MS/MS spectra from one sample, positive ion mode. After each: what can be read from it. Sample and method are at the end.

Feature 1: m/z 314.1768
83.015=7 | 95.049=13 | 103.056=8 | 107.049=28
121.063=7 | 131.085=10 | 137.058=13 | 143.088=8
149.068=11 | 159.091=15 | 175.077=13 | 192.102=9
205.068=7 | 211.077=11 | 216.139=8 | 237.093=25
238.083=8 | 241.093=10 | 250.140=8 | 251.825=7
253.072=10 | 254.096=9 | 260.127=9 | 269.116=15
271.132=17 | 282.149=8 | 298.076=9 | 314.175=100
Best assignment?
Ion formula probably C19H24NO3+. Confidence 0.71. RT = 106 s.
Peak formulas, by exact mass: 314.175 = precursor; 282.149 = C18H20NO2+ (CH4O lost); 271.132 = C17H19O3+ (C2H5N lost); 269.116 = C17H17O3+ (C2H7N lost); 260.127 = C15H18NO3+ (C4H6 lost); 237.093 = C16H13O2+ (C3H11NO lost); 216.139 = C14H18NO+ (C5H6O2 lost); 211.077 = C14H11O2+; 192.102 = C11H14NO2+; 175.077 = C11H11O2+; 131.085 = C10H11+; 121.063 = C8H9O+; 107.049 = C7H7O+; 103.056 = C8H7+; 95.049 = C6H7O+

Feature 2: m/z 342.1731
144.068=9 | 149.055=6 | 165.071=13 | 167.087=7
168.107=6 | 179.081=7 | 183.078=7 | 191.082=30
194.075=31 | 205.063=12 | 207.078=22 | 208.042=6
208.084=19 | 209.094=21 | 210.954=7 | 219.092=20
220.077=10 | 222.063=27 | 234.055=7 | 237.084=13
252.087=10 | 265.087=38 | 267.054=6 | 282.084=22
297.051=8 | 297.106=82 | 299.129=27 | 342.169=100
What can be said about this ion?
Ion formula probably C20H24NO4+. Some main peaks are unassigned, so the spectrum may be mixed. RT = 114 s

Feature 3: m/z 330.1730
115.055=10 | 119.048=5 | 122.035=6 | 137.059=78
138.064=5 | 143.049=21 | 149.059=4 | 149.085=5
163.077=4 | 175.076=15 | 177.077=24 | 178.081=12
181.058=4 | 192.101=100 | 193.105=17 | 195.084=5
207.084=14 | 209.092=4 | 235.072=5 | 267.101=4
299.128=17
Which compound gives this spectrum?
Likely Reticuline, COc1ccc(CC2c3cc(O)c(OC)cc3CCN2C)cc1O (C19H23NO4, [M+H]+). Class: Isoquinolines and derivatives. Confidence 0.80. RT = 119 s.
Peak formulas, by exact mass: 299.128 = C18H19O4+ (CH5N lost); 267.101 = C17H15O3+ (C2H9NO lost); 192.101 = C11H14NO2+ (*C1c2cc(O)c(OC)cc2CCN1C); 175.076 = C11H11O2+; 163.077 = C10H11O2+; 149.059 = C9H9O2+; 143.049 = C10H7O+; 137.059 = C8H9O2+ (*Cc1ccc(OC)c(O)c1); 119.048 = C8H7O+; 115.055 = C9H7+
Chance of each structure for C19H23NO4 [M+H]+: Reticuline, COc1ccc(CC2c3cc(O)c(OC)cc3CCN2C)cc1O: 0.80; COc1ccc(CC2c3cc(OC)c(O)cc3CCN2C)cc1O: 0.04; other: 0.16

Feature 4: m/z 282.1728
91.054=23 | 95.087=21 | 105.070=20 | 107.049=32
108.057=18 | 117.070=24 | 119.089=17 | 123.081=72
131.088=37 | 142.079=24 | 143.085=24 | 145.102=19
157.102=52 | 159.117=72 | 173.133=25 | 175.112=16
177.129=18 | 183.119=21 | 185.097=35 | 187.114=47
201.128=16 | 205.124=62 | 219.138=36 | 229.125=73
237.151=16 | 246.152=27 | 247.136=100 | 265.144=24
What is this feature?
Likely formula C15H23NO4 ([M+H]+, ion C15H24NO4+). Confidence 0.84. RT = 153 s.
Peak formulas, by exact mass: 265.144 = C15H21O4+ (NH3 lost); 246.152 = C15H20NO2+ (2 H2O lost); 229.125 = C15H17O2+ (2 H2O + NH3 lost); 219.138 = C14H19O2+ (CH5NO2 lost); 205.124 = C13H17O2+ (C2H7NO2 lost); 201.128 = C14H17O+ (CH7NO3 lost); 187.114 = C13H15O+ (C2H9NO3 lost); 185.097 = C13H13O+ (C2H11NO3 lost); 183.119 = C14H15+ (CH9NO4 lost); 177.129 = C12H17O+; 175.112 = C12H15O+; 173.133 = C13H17+; 159.117 = C12H15+; 157.102 = C12H13+; 145.102 = C11H13+; 143.085 = C11H11+; 123.081 = C8H11O+; 117.070 = C9H9+; 107.049 = C7H7O+; 105.070 = C8H9+; 95.087 = C7H11+; 91.054 = C7H7+
Chance of each structure for C15H23NO4 [M+H]+: CC1CC(=CCC(CC(N)=O)CC(=O)O)C(=O)C(C)C1: 0.08; CC1CC(C)C(=O)C(C2CC(CC(N)=O)CC(=O)O2)C1: 0.04; other: 0.88

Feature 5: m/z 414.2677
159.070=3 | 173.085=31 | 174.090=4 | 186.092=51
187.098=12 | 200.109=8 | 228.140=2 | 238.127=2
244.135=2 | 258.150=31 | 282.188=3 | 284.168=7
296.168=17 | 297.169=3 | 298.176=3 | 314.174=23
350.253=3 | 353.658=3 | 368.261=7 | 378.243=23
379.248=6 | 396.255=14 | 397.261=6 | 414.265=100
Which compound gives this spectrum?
Ion formula probably C25H36NO4+. Confidence 0.73. RT = 173 s.
Peak formulas, by exact mass: 414.265 = precursor; 396.255 = C25H34NO3+ (H2O lost); 378.243 = C25H32NO2+ (2 H2O lost); 368.261 = C24H34NO2+ (CH2O2 lost); 314.174 = C19H24NO3+; 296.168 = C19H22NO2+; 284.168 = C18H22NO2+; 282.188 = C19H24NO+; 258.150 = C16H20NO2+; 244.135 = C15H18NO2+; 228.140 = C15H18NO+; 200.109 = C13H14NO+; 186.092 = C12H12NO+
Chance of each structure for C25H35NO4 [M+H]+: Dihydroetorphine, CCCC(C)(O)C1CC23CCC1(OC)C1Oc4c(O)ccc5c4C12CCN(C)C3C5: 0.22; other: 0.78

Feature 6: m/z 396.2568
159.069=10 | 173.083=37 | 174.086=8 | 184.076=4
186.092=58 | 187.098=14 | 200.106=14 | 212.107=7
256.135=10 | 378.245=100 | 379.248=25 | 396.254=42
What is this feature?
Likely formula C25H33NO3 ([M+H]+, ion C25H34NO3+). Confidence 0.75. RT = 188 s.
Peak formulas, by exact mass: 396.254 = precursor; 378.245 = C25H32NO2+ (H2O lost); 256.135 = C16H18NO2+; 212.107 = C14H14NO+; 200.106 = C13H14NO+; 186.092 = C12H12NO+; 184.076 = C12H10NO+
Chance of each structure for C25H33NO3 [M+H]+: Cn1c(CCCCCC=CCC=CCCCCC(=O)O)cc(=O)c2ccccc21 (in silico): 0.14; other: 0.86

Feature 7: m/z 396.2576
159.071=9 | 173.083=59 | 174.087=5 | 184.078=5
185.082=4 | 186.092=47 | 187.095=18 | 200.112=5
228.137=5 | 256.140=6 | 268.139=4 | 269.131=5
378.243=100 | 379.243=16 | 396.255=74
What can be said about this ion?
Likely formula C25H33NO3 ([M+H]+, ion C25H34NO3+). Confidence 0.75. RT = 189 s.
Peak formulas, by exact mass: 396.255 = precursor; 378.243 = C25H32NO2+ (H2O lost); 228.137 = C15H18NO+; 186.092 = C12H12NO+; 184.078 = C12H10NO+
Chance of each structure for C25H33NO3 [M+H]+: Cn1c(CCCCCC=CCC=CCCCCC(=O)O)cc(=O)c2ccccc21 (in silico): 0.14; other: 0.86

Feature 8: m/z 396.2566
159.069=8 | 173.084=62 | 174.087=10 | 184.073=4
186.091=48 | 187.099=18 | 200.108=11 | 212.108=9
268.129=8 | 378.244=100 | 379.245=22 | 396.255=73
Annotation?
Likely formula C25H33NO3 ([M+H]+, ion C25H34NO3+). Confidence 0.75. RT = 190 s.
Peak formulas, by exact mass: 396.255 = precursor; 378.244 = C25H32NO2+ (H2O lost); 212.108 = C14H14NO+; 200.108 = C13H14NO+; 186.091 = C12H12NO+
Chance of each structure for C25H33NO3 [M+H]+: Cn1c(CCCCCC=CCC=CCCCCC(=O)O)cc(=O)c2ccccc21 (in silico): 0.14; other: 0.86

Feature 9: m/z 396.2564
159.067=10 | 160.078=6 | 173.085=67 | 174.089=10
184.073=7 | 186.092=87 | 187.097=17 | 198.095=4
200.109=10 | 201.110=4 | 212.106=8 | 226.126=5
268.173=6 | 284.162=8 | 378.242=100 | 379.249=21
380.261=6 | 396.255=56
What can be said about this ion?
Likely formula C25H33NO3 ([M+H]+, ion C25H34NO3+). Confidence 0.75. RT = 192 s.
Peak formulas, by exact mass: 396.255 = precursor; 378.242 = C25H32NO2+ (H2O lost); 284.162 = C18H22NO2+; 212.106 = C14H14NO+; 200.109 = C13H14NO+; 186.092 = C12H12NO+; 160.078 = C10H10NO+
Chance of each structure for C25H33NO3 [M+H]+: Cn1c(CCCCCC=CCC=CCCCCC(=O)O)cc(=O)c2ccccc21 (in silico): 0.14; other: 0.86

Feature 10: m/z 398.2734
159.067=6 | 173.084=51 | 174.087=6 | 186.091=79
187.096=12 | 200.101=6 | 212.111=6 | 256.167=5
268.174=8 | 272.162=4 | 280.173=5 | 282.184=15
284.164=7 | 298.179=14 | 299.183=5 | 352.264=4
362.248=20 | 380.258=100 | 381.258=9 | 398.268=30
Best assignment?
Likely formula C25H35NO3 ([M+H]+, ion C25H36NO3+). Class: Quinolines and derivatives. Confidence 0.84. RT = 196 s.
Peak formulas, by exact mass: 398.268 = precursor; 380.258 = C25H34NO2+ (H2O lost); 362.248 = C25H32NO+ (2 H2O lost); 352.264 = C24H34NO+ (CH2O2 lost); 298.179 = C19H24NO2+; 284.164 = C18H22NO2+; 282.184 = C19H24NO+; 280.173 = C19H22NO+; 272.162 = C17H22NO2+; 256.167 = C17H22NO+; 186.091 = C12H12NO+
Chance of each structure for C25H35NO3 [M+H]+: CCCCCC=CC=CC(CCCCCc1cc(=O)c2ccccc2n1C)OO (in silico): 0.08; CCCCCC1OC1C=CC(O)CCCCCc1cc(=O)c2ccccc2n1C (in silico): 0.04; other: 0.88

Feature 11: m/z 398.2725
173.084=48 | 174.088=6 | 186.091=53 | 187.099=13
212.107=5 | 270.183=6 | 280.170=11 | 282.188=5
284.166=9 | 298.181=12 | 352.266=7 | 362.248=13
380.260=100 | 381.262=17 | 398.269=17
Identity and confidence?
Likely formula C25H35NO3 ([M+H]+, ion C25H36NO3+). Confidence 0.84. RT = 199 s.
Peak formulas, by exact mass: 398.269 = precursor; 380.260 = C25H34NO2+ (H2O lost); 362.248 = C25H32NO+ (2 H2O lost); 352.266 = C24H34NO+ (CH2O2 lost); 298.181 = C19H24NO2+; 284.166 = C18H22NO2+; 282.188 = C19H24NO+; 280.170 = C19H22NO+; 270.183 = C18H24NO+; 212.107 = C14H14NO+; 186.091 = C12H12NO+
Chance of each structure for C25H35NO3 [M+H]+: CCCCCC=CC=CC(CCCCCc1cc(=O)c2ccccc2n1C)OO (in silico): 0.08; CCCCCC1OC1C=CC(O)CCCCCc1cc(=O)c2ccccc2n1C (in silico): 0.04; other: 0.88

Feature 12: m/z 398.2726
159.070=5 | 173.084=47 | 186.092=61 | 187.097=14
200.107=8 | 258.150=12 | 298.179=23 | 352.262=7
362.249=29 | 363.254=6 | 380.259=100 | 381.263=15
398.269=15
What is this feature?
Likely formula C25H35NO3 ([M+H]+, ion C25H36NO3+). Confidence 0.85. RT = 201 s.
Peak formulas, by exact mass: 398.269 = precursor; 380.259 = C25H34NO2+ (H2O lost); 362.249 = C25H32NO+ (2 H2O lost); 352.262 = C24H34NO+ (CH2O2 lost); 298.179 = C19H24NO2+; 258.150 = C16H20NO2+; 200.107 = C13H14NO+; 186.092 = C12H12NO+
Chance of each structure for C25H35NO3 [M+H]+: CCCCCC=CC=CC(CCCCCc1cc(=O)c2ccccc2n1C)OO (in silico): 0.08; CCCCCC1OC1C=CC(O)CCCCCc1cc(=O)c2ccccc2n1C (in silico): 0.04; other: 0.88

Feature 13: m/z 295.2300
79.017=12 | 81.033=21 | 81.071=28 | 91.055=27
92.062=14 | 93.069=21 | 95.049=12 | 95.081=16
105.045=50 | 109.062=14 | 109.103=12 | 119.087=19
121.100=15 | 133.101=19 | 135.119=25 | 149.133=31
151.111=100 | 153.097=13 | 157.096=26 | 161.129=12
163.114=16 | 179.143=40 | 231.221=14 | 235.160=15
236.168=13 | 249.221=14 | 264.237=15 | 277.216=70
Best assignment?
Likely formula C18H30O3 ([M+H]+, ion C18H31O3+). Class: Fatty Acyls. This scan alone may not settle the call. Confidence 0.89. RT = 237 s.
Peak formulas, by exact mass: 277.216 = C18H29O2+ (H2O lost); 249.221 = C17H29O+ (CH2O2 lost); 179.143 = C12H19O+; 151.111 = C10H15O+; 149.133 = C11H17+; 133.101 = C10H13+; 121.100 = C9H13+; 119.087 = C9H11+; 109.103 = C8H13+; 95.049 = C6H7O+; 93.069 = C7H9+; 91.055 = C7H7+; 81.071 = C6H9+; 81.033 = C5H5O+; 79.017 = C5H3O+

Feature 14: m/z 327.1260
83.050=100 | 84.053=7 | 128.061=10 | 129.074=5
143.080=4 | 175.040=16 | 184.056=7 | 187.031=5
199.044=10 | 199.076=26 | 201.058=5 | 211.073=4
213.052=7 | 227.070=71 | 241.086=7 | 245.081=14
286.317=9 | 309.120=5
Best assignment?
Ion formula probably C19H19O5+. This scan alone may not settle the call. Confidence 0.62. RT = 246 s.
Peak formulas, by exact mass: 245.081 = C14H13O4+ (C5H6O lost); 241.086 = C15H13O3+ (C4H6O2 lost); 227.070 = C14H11O3+; 211.073 = C14H11O2+; 199.076 = C13H11O2+; 175.040 = C10H7O3+; 83.050 = C5H7O+

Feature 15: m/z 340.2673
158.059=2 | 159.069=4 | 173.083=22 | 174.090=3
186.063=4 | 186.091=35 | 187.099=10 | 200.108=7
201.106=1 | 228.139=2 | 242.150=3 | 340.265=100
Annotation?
Likely formula C23H33NO ([M+H]+, ion C23H34NO+). Confidence 0.97. RT = 303 s.
Peak formulas, by exact mass: 340.265 = precursor; 228.139 = C15H18NO+; 200.108 = C13H14NO+; 186.091 = C12H12NO+; 174.090 = C11H12NO+; 158.059 = C10H8NO+
Chance of each structure for C23H33NO [M+H]+: 1-methyl-2-[(Z)-tridec-7-enyl]quinolin-4-one, CCCCCC=CCCCCCCc1cc(=O)c2ccccc2n1C: 0.30; other: 0.70

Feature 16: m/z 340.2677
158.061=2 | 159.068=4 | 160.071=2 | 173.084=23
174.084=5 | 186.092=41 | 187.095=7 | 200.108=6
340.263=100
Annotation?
Likely formula C23H33NO ([M+H]+, ion C23H34NO+). Class: Quinolines and derivatives. Confidence 0.98. RT = 310 s.
Peak formulas, by exact mass: 340.263 = precursor; 200.108 = C13H14NO+; 186.092 = C12H12NO+; 158.061 = C10H8NO+
Chance of each structure for C23H33NO [M+H]+: 1-methyl-2-[(Z)-tridec-7-enyl]quinolin-4-one, CCCCCC=CCCCCCCc1cc(=O)c2ccccc2n1C: 0.30; other: 0.70

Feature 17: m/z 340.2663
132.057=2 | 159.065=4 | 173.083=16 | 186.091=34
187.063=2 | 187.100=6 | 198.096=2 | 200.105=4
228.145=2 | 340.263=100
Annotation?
Likely formula C23H33NO ([M+H]+, ion C23H34NO+). Confidence 0.97. RT = 319 s.
Peak formulas, by exact mass: 340.263 = precursor; 200.105 = C13H14NO+; 186.091 = C12H12NO+
Chance of each structure for C23H33NO [M+H]+: 1-methyl-2-[(Z)-tridec-7-enyl]quinolin-4-one, CCCCCC=CCCCCCCc1cc(=O)c2ccccc2n1C: 0.30; other: 0.70

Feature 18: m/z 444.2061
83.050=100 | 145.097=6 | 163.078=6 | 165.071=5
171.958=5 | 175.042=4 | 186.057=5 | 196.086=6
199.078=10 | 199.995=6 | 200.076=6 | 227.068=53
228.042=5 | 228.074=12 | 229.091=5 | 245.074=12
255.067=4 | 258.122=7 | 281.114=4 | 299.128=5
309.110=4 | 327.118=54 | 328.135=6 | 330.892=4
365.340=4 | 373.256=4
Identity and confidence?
Likely formula C24H26O7 ([M+NH4]+, ion C24H30NO7+). This ion alone may not settle the call. Confidence 0.79. RT = 328 s.
Peak formulas, by exact mass: 309.110 = C19H17O4+; 299.128 = C18H19O4+; 281.114 = C18H17O3+; 255.067 = C15H11O4+; 227.068 = C14H11O3+; 200.076 = C5H14NO7+; 186.057 = C11H8NO2+; 165.071 = C13H9+; 83.050 = C5H7O+

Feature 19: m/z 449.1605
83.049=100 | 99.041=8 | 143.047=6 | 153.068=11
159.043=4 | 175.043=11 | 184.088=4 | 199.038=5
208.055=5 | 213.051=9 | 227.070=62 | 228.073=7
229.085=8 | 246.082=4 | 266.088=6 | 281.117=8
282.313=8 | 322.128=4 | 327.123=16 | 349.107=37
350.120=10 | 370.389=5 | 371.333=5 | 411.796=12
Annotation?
Tentatively Calipteryxin, CC=C(C)C(=O)OC1C(OC(=O)C=C(C)C)c2c(ccc3ccc(=O)oc23)OC1(C)C or a related isomer (C24H26O7, [M+Na]+). Confidence 0.52. RT = 332 s.
Peak formulas, by exact mass: 213.051 = C11H10NaO3+; 143.047 = C8H8NaO+; 99.041 = C3H8NaO2+; 83.049 = C5H7O+
Chance of each structure for C24H26O7 [M+Na]+: CC=C(C)C(=O)OC1c2c(ccc3ccc(=O)oc23)OC(C)(C)C1OC(=O)C(C)=CC: 0.17; CC(C)=CC(=O)OC1c2c(ccc3ccc(=O)oc23)OC(C)(C)C1OC(=O)C=C(C)C: 0.13; Calipteryxin, CC=C(C)C(=O)OC1C(OC(=O)C=C(C)C)c2c(ccc3ccc(=O)oc23)OC1(C)C: 0.10; Decursidin, CC(C)=CC(=O)OC1c2cc3ccc(=O)oc3cc2OC(C)(C)C1OC(=O)C=C(C)C: 0.04; CCC=CC(=O)OC1c2c(ccc3ccc(=O)oc23)OC(C)(C)C1OC(=O)C=CCC: 0.04; other: 0.52

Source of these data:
Acquired on: Maxis II HD Bruker q-TOF
This injection: material: 4-[2-(3,5-dimethyl-2-oxocyclohexyl)-2-hydroxyethyl]piperidine-2,6-dione; run type: standard
Study: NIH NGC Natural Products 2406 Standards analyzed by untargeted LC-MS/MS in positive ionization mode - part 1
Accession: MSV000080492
